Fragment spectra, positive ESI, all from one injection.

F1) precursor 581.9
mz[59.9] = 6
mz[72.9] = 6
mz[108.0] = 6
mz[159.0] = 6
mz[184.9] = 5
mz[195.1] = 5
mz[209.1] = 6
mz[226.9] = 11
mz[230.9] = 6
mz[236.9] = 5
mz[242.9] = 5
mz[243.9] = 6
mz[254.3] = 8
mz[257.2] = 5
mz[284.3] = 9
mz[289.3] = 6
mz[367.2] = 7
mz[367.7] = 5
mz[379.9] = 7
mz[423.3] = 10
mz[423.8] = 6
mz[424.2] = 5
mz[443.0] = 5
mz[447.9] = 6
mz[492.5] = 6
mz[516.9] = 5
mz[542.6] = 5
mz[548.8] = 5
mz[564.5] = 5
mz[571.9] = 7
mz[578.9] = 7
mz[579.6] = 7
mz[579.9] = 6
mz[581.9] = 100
Likely inorganic or metal-containing ion. Elutes at 12.0 min.

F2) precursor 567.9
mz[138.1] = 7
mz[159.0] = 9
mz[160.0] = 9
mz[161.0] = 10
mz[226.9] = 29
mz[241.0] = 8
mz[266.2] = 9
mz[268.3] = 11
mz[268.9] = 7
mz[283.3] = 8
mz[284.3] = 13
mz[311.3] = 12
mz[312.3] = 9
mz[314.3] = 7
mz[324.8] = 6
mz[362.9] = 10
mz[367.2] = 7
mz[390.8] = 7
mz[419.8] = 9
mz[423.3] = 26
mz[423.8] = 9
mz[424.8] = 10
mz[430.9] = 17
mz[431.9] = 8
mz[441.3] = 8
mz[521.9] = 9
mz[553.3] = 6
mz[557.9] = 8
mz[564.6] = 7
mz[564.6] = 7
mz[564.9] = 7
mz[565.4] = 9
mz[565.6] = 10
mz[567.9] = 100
Likely inorganic or metal-containing ion. Elutes at 11.1 min.

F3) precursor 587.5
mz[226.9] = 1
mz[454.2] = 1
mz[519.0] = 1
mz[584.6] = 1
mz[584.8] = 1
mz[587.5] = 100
Likely inorganic or metal-containing ion. Elutes at 11.4 min.

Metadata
Source: Pseudomonas aeruginosa
Acquired on: maXis
Study design: Ethyl acetate extracts of a Pseudomonas aeruginosa cystic fibrosis isolate and Staphylococcus aureus JE2 or its agrC mutant were compared in monoculture and in pairwise interaction. The design asks how co-culture and the S. aureus agr system change the secreted metabolome.
Preparation in this study: Ethyl acetate extraction of cultures; LC-MS on a maXis qTOF instrument.
Run details: extract: ethyl acetate; treatment: monoculture; strain: CF isolate 4448C
Dataset: Extractions of P. aeruginosa CF and S. aureus JE2 interactions
